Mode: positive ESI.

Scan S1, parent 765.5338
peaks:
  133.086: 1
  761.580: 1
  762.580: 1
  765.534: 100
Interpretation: Tentative composition C38H78NaO13+. Another ion of the same compound would help confirm this. tR 415 s.

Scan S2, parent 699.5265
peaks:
  85.100: 5  # C6H13+
  87.044: 5  # C4H7O2+
  89.060: 41  # C4H9O2+
  133.086: 43  # C6H13O3+
  177.111: 30  # C8H17O4+
  221.135: 7
  265.164: 9  # C12H25O6+
  271.261: 13
  309.192: 6
  315.287: 6
  503.306: 100  # C22H47O12+
  504.309: 29
  505.308: 7
  699.524: 10  # C36H75O12+ (precursor)
Interpretation: Ion C36H75O12+, likely [M+H]+ of C36H74O12; structure open. Class: Organooxygen compounds. (p = 0.85). tR 415 s.
Chance of each structure for C36H74O12 [M+H]+: CCCCCCCCCCCCCCOCCOCCOCCOCCOCCOCCOCCOCCOCCOCCOCCO (33%) | not listed (67%)

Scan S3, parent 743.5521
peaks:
  89.060: 28  # C4H9O2+
  133.085: 43  # C6H13O3+
  177.112: 26  # C8H17O4+
  221.138: 7  # C10H21O5+
  265.164: 8  # C12H25O6+
  271.262: 6  # C17H35O2+
  309.189: 6
  353.212: 5
  415.257: 4
  455.286: 6
  547.331: 100  # C24H51O13+
  548.335: 30
  549.338: 5
  743.550: 10  # C38H79O13+ (precursor)
Interpretation: Ion C38H79O13+, likely [M+H]+ of C38H78O13; structure open. (p = 0.81). tR 416 s.

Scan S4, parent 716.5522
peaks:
  85.101: 5  # C6H13+
  89.059: 31  # C4H9O2+
  90.065: 4
  133.086: 41  # C6H13O3+
  177.114: 14  # C11H15NO+•
  178.117: 5
  221.140: 7
  265.166: 4  # C15H23NO3+•
  459.281: 9
  460.290: 4
  503.306: 16  # C22H47O12+
  504.304: 5
  525.292: 5
  716.550: 100  # C36H78NO12+ (precursor)
Interpretation: The ion is C36H78NO12+. Class: Organooxygen compounds. This scan alone may not settle the call. (p = 0.93). tR 416 s.

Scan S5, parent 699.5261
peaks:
  89.060: 37  # C4H9O2+
  133.085: 37  # C6H13O3+
  134.089: 6
  177.111: 21
  221.138: 10  # C10H21O5+
  265.165: 7  # C12H25O6+
  271.261: 5
  309.191: 4
  353.217: 4  # C16H33O8+
  415.256: 4
  503.306: 100  # C22H47O12+
  504.308: 24
  505.312: 5
  699.525: 8  # C36H75O12+ (precursor)
Interpretation: Ion C36H75O12+, likely [M+H]+ of C36H74O12; structure open. (p = 0.86). tR 417 s.
Chance of each structure for C36H74O12 [M+H]+: CCCCCCCCCCCCCCOCCOCCOCCOCCOCCOCCOCCOCCOCCOCCOCCO (33%) | not listed (67%)

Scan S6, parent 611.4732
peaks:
  89.060: 25  # C4H9O2+
  133.085: 33  # C6H13O3+
  134.089: 3
  177.111: 20  # C8H17O4+
  221.136: 7
  265.164: 4  # C12H25O6+
  271.262: 3
  315.293: 2
  327.202: 4
  371.226: 4
  415.253: 100  # C18H39O10+
  416.258: 23
  417.255: 3
  611.470: 3  # C32H67O10+ (precursor)
Interpretation: Tentative composition C32H67O10+. (p = 0.67). tR 418 s.
Chance of each structure for C32H66O10 [M+H]+: CCCCCCCCCCCCCCOCCOCCOCCOCCOCCOCCOCCOCCOCCO (35%) | not listed (65%)

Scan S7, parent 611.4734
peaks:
  85.101: 4  # C6H13+
  89.060: 41  # C4H9O2+
  133.085: 41  # C6H13O3+
  177.112: 23  # C8H17O4+
  221.138: 11  # C10H21O5+
  271.262: 4  # C17H35O2+
  283.174: 3
  323.207: 3
  327.203: 4
  371.227: 4  # C16H35O9+
  415.253: 100  # C18H39O10+
  416.256: 22
  417.264: 4
  611.476: 5  # C32H67O10+ (precursor)
Interpretation: Tentative composition C32H67O10+. (p = 0.67). tR 419 s.
Chance of each structure for C32H66O10 [M+H]+: CCCCCCCCCCCCCCOCCOCCOCCOCCOCCOCCOCCOCCOCCO (35%) | not listed (65%)

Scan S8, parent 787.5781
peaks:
  85.101: 8  # C6H13+
  89.060: 47  # C4H9O2+
  117.091: 8  # C6H13O2+
  133.085: 51  # C6H13O3+
  177.112: 35  # C8H17O4+
  221.140: 13
  265.165: 14  # C12H25O6+
  283.264: 24
  285.280: 17
  309.189: 11
  329.305: 15  # C20H41O3+
  353.216: 8  # C16H33O8+
  591.357: 9  # C26H55O14+
  787.578: 100  # C40H83O14+ (precursor)
Interpretation: Ion C40H83O14+, likely [M+H]+ of C40H82O14; structure open. (p = 0.81). tR 419 s.
Chance of each structure for C40H82O14 [M+H]+: CCCCCCCCCCCCCCOCCOCCOCCOCCOCCOCCOCCOCCOCCOCCOCCOCCOCCO (35%) | not listed (65%)

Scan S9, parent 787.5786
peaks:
  85.101: 7  # C6H13+
  89.059: 39  # C4H9O2+
  117.090: 7  # C6H13O2+
  133.085: 54  # C6H13O3+
  177.111: 32  # C8H17O4+
  221.138: 9  # C10H21O5+
  265.163: 10
  283.262: 29  # C18H35O2+
  285.278: 18  # C18H37O2+
  309.191: 6  # C14H29O7+
  329.303: 9
  353.217: 8  # C16H33O8+
  591.357: 7  # C26H55O14+
  787.577: 100  # C40H83O14+ (precursor)
Interpretation: Ion C40H83O14+, likely [M+H]+ of C40H82O14; structure open. Class: Organooxygen compounds. (p = 0.80). tR 420 s.
Chance of each structure for C40H82O14 [M+H]+: CCCCCCCCCCCCCCOCCOCCOCCOCCOCCOCCOCCOCCOCCOCCOCCOCCOCCO (35%) | not listed (65%)

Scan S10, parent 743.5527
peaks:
  89.060: 45  # C4H9O2+
  133.086: 51  # C6H13O3+
  177.111: 37  # C8H17O4+
  197.226: 6  # C14H29+
  221.140: 19
  265.165: 10
  283.263: 16  # C18H35O2+
  285.280: 22
  309.189: 10
  329.304: 19  # C20H41O3+
  353.217: 8  # C16H33O8+
  397.244: 6
  547.332: 10  # C24H51O13+
  743.553: 100  # C38H79O13+ (precursor)
Interpretation: Ion C38H79O13+, likely [M+H]+ of C38H78O13; structure open. (p = 0.81). tR 421 s.
Chance of each structure for C38H78O13 [M+H]+: CCCCCCCCCCCCCCOCCOCCOCCOCCOCCOCCOCCOCCOCCOCCOCCOCCO (46%) | not listed (54%)

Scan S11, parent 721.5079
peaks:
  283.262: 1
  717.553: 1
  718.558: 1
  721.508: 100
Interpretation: The ion is C36H74NaO12+. Another ion of the same compound would help confirm this. tR 422 s.

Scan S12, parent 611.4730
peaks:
  85.100: 10  # C6H13+
  89.060: 75  # C4H9O2+
  117.091: 8  # C6H13O2+
  133.086: 85  # C6H13O3+
  177.112: 48  # C8H17O4+
  197.226: 9  # C14H29+
  221.138: 17  # C10H21O5+
  265.164: 12  # C12H25O6+
  285.278: 29  # C18H37O2+
  309.192: 10
  329.306: 21  # C20H41O3+
  371.228: 8  # C16H35O9+
  415.255: 21
  611.473: 100  # C32H67O10+ (precursor)
Interpretation: Likely CCCCCCCCCCCCCCOCCOCCOCCOCCOCCOCCOCCOCCOCCO or a close isomer (C32H66O10, [M+H]+). (p = 0.72). tR 424 s.
Chance of each structure for C32H66O10 [M+H]+: CCCCCCCCCCCCCCOCCOCCOCCOCCOCCOCCOCCOCCOCCO (72%) | not listed (28%)

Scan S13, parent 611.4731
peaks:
  85.101: 7  # C6H13+
  89.059: 51  # C4H9O2+
  117.091: 8  # C6H13O2+
  133.086: 65  # C6H13O3+
  177.112: 42  # C8H17O4+
  197.226: 9  # C14H29+
  221.138: 17  # C10H21O5+
  241.253: 8
  265.165: 10  # C12H25O6+
  285.278: 25  # C18H37O2+
  309.191: 6  # C14H29O7+
  329.306: 18
  415.254: 19  # C18H39O10+
  611.473: 100  # C32H67O10+ (precursor)
Interpretation: Likely CCCCCCCCCCCCCCOCCOCCOCCOCCOCCOCCOCCOCCOCCO or a close isomer (C32H66O10, [M+H]+). (p = 0.72). tR 424 s.
Chance of each structure for C32H66O10 [M+H]+: CCCCCCCCCCCCCCOCCOCCOCCOCCOCCOCCOCCOCCOCCO (72%) | not listed (28%)

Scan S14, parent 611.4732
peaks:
  85.101: 14  # C6H13+
  89.060: 55  # C4H9O2+
  117.093: 10
  133.086: 68  # C6H13O3+
  134.088: 7
  177.112: 47  # C8H17O4+
  197.227: 7  # C14H29+
  221.139: 15  # C10H21O5+
  265.165: 12  # C12H25O6+
  285.279: 23  # C18H37O2+
  329.304: 16  # C20H41O3+
  371.228: 8
  415.252: 15
  611.474: 100  # C32H67O10+ (precursor)
Interpretation: Likely CCCCCCCCCCCCCCOCCOCCOCCOCCOCCOCCOCCOCCOCCO or a close isomer (C32H66O10, [M+H]+). (p = 0.72). tR 425 s.
Chance of each structure for C32H66O10 [M+H]+: CCCCCCCCCCCCCCOCCOCCOCCOCCOCCOCCOCCOCCOCCO (72%) | not listed (28%)

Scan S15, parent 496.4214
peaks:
  85.100: 14  # C6H13+
  89.059: 39
  90.062: 4
  133.086: 30
  177.111: 15
  221.139: 4
  283.176: 8  # C12H27O7+
  285.284: 6
  435.367: 14  # C24H51O6+
  479.395: 100  # C26H55O7+
  480.400: 24
  481.398: 4
  494.565: 6
  496.420: 26  # C26H58NO7+ (precursor)
Interpretation: Tentatively 3,6,9,12,15,18-Hexaoxadotriacontan-1-ol, CCCCCCCCCCCCCCOCCOCCOCCOCCOCCOCCO or a related isomer (C26H54O7, [M+NH4]+). (p = 0.65). tR 429 s.
Chance of each structure for C26H54O7 [M+NH4]+: 3,6,9,12,15,18-Hexaoxadotriacontan-1-ol, CCCCCCCCCCCCCCOCCOCCOCCOCCOCCOCCO (65%) | not listed (35%)

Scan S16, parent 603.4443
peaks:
  89.059: 3
  103.076: 1  # C5H11O2+
  133.086: 2
  177.112: 1
  186.126: 1
  285.278: 1  # C18H37O2+
  329.304: 1  # C20H41O3+
  600.413: 1
  601.434: 1
  603.444: 100  # C31H64NaO9+ (precursor)
Interpretation: Tentative composition C31H64NaO9+. Another ion of the same compound would help confirm this. (p = 0.78). tR 432 s.

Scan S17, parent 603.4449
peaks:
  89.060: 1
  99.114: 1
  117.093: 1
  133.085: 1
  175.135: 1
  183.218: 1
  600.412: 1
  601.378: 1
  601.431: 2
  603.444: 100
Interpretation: Tentative composition C31H64NaO9+. Another ion of the same compound would help confirm this. tR 433 s.

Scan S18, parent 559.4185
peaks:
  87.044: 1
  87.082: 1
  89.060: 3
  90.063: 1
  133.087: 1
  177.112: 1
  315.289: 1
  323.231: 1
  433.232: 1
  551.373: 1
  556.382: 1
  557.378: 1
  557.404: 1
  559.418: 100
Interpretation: Tentative composition C29H60NaO8+. This scan alone may not settle the call. tR 433 s.

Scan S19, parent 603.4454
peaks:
  89.060: 1
  117.091: 1  # C6H13O2+
  133.087: 1
  175.134: 1  # C9H19O3+
  177.109: 1
  183.211: 1  # C13H27+
  186.124: 1
  315.294: 1
  600.407: 1
  601.425: 2
  603.444: 100  # C31H64NaO9+ (precursor)
Interpretation: Tentative composition C31H64NaO9+. Another ion of the same compound would help confirm this. (p = 0.75). tR 434 s.

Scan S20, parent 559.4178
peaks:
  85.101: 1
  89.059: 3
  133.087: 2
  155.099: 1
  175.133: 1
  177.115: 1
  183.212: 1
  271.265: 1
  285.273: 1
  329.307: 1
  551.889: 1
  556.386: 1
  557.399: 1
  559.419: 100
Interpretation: Tentative composition C29H60NaO8+. This scan alone may not settle the call. tR 435 s.

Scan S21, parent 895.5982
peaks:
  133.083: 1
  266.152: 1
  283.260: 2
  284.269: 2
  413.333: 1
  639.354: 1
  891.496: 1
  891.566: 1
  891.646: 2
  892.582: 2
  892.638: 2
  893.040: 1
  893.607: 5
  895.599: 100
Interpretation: Tentative composition C44H88NaO16+. Another ion of the same compound would help confirm this. tR 435 s.

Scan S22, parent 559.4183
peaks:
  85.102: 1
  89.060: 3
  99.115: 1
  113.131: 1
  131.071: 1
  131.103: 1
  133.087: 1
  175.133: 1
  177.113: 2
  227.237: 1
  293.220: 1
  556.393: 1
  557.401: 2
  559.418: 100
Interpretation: Tentative composition C29H60NaO8+. This scan alone may not settle the call. tR 436 s.

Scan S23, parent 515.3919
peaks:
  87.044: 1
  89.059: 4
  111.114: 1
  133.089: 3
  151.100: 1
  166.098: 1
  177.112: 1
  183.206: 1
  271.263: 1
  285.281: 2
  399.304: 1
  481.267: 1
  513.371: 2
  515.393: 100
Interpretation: Tentative composition C27H56NaO7+. This scan alone may not settle the call. tR 437 s.

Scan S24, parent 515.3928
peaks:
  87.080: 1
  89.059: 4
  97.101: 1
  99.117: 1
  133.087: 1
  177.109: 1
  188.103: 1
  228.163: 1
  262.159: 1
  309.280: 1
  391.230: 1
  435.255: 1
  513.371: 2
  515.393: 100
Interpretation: Tentative composition C27H56NaO7+. This scan alone may not settle the call. tR 437 s.

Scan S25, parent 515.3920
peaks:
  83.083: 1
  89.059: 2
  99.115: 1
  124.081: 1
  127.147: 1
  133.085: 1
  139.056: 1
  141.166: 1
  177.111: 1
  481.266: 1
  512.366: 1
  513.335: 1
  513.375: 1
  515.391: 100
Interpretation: Tentative composition C27H56NaO7+. tR 438 s.

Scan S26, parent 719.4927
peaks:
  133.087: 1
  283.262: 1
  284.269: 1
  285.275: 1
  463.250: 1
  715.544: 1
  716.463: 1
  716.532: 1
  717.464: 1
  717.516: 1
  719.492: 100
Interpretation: Tentative composition C36H72NaO12+. This scan alone may not settle the call. tR 439 s.

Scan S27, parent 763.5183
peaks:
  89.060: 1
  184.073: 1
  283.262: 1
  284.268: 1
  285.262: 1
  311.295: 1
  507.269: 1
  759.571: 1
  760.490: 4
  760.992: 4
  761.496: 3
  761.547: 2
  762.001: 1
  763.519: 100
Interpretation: Tentative composition C38H76NaO13+. tR 439 s.

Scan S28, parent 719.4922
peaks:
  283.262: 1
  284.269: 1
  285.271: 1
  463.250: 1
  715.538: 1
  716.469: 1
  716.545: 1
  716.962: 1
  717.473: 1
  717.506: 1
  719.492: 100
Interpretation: Tentative composition C36H72NaO12+. This scan alone may not settle the call. tR 440 s.

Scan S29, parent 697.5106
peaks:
  85.102: 4
  89.060: 7  # C4H9O2+
  133.085: 7  # C6H13O3+
  177.115: 6
  183.210: 2
  283.263: 100  # C18H35O2+
  284.267: 21
  309.191: 2
  415.343: 4
  693.507: 3
  694.450: 7
  694.500: 6
  695.446: 4
  697.510: 8  # C36H73O12+ (precursor)
Interpretation: Tentative composition C36H73O12+. Another ion of the same compound would help confirm this. (p = 0.75). tR 440 s.
